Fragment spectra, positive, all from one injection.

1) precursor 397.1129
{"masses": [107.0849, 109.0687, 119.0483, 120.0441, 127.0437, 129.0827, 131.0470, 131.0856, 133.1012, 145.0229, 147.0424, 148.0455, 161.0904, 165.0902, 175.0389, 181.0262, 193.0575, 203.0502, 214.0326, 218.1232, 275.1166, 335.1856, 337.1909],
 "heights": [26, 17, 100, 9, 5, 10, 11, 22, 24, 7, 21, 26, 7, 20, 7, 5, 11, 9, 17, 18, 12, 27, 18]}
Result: Low-mass fragments fit 161.0904 C6H13N2O3+, 131.0856 C10H11+. tR 272 s.

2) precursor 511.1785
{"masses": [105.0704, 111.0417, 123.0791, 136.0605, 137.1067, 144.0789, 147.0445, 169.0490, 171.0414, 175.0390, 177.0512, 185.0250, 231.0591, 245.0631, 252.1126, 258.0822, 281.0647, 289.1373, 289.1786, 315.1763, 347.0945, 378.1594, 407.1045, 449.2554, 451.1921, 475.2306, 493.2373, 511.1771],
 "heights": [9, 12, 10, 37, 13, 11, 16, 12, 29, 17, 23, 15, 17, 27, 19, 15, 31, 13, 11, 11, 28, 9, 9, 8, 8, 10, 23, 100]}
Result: Ion formula probably C22H32NaO12+. This ion alone may not settle the call. tR 276 s.
Assigned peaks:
  105.0704 C8H9+
  111.0417 C4H8NaO2+
  123.0791 C8H11O+
  147.0445 C9H7O2+
  169.0490 C8H9O4+
  171.0414 C9H8NaO2+
  175.0390 C10H7O3+
  177.0512 C8H10NaO3+
  511.1771 C22H32NaO12+ (precursor)

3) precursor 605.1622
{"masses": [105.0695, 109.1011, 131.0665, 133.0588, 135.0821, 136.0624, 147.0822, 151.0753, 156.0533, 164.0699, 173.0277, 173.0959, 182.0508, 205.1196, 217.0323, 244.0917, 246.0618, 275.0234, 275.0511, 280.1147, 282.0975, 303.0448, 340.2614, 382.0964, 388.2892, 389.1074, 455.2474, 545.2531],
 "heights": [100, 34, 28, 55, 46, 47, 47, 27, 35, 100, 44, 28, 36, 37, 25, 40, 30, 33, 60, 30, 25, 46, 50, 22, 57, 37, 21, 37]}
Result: Low-mass fragments fit 109.1011 C8H13+, 105.0695 C8H9+. tR 277 s.

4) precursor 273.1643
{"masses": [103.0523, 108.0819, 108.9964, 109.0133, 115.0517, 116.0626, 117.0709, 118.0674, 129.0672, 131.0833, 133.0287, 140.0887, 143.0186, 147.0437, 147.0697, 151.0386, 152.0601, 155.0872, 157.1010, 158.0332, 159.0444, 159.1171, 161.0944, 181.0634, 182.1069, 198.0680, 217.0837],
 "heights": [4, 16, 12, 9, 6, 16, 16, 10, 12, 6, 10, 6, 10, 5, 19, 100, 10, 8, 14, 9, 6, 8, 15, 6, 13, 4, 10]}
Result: Not annotated. tR 277 s.

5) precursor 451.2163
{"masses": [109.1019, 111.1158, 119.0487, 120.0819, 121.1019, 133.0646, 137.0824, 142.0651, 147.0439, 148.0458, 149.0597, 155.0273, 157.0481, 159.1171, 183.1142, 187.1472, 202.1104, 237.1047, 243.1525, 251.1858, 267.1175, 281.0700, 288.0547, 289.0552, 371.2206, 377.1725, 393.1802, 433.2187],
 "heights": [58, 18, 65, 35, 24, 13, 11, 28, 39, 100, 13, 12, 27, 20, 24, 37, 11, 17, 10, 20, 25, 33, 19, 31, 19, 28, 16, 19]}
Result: Low-mass fragments fit 159.1171 C12H15+, 142.0651 C10H8N+, 111.1158 C8H15+, 109.1019 C8H13+. tR 279 s.

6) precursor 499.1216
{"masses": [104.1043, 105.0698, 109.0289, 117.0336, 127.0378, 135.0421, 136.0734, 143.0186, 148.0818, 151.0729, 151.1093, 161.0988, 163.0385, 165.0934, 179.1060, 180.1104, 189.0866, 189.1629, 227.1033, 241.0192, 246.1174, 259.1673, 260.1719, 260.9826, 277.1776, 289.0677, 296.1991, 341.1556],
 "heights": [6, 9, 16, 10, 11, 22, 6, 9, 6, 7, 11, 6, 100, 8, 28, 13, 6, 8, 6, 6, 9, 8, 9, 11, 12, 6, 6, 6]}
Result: Low-mass fragments fit 109.0289 C6H5O2+, 105.0698 C8H9+. tR 279 s.

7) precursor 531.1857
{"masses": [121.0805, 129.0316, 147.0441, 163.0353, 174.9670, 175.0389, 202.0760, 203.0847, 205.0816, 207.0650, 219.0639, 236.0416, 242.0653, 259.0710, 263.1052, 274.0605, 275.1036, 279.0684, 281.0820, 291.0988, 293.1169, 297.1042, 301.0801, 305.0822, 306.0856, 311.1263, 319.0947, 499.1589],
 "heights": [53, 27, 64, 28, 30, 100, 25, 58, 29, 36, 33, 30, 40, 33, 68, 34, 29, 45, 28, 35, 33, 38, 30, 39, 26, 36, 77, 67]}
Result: Ion formula probably C27H31O11+. tR 280 s.
Assigned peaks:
  129.0316 C9H5O+
  147.0441 C9H7O2+
  175.0389 C10H7O3+
  203.0847 C16H11+
  207.0650 C11H11O4+
  219.0639 C12H11O4+
  263.1052 C18H15O2+
  275.1036 C19H15O2+
  279.0684 C10H15O9+
  281.0820 C17H13O4+
  291.0988 C19H15O3+
  293.1169 C19H17O3+
  305.0822 C19H13O4+
  311.1263 C19H19O4+
  319.0947 C20H15O4+
  499.1589 C26H27O10+ loss of CH4O

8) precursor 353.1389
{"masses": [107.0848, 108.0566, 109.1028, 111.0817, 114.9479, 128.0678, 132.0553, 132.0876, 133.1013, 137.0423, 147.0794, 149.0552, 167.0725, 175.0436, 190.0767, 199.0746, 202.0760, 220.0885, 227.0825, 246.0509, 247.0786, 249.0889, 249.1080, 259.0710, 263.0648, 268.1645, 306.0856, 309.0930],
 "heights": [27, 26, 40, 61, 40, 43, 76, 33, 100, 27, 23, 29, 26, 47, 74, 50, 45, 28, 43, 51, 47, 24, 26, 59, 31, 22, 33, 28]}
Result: Ion formula probably C21H21O5+. tR 282 s.

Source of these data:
Species: Oldenlandia diffusa
Acquired on: 6545 Q-TOF LC/MS
Preparation in this study: 50% ethanol extract; LC-Q-TOF (Agilent 6545), positive ion mode, data-dependent acquisition.
Extract: 50% ethanol
Material: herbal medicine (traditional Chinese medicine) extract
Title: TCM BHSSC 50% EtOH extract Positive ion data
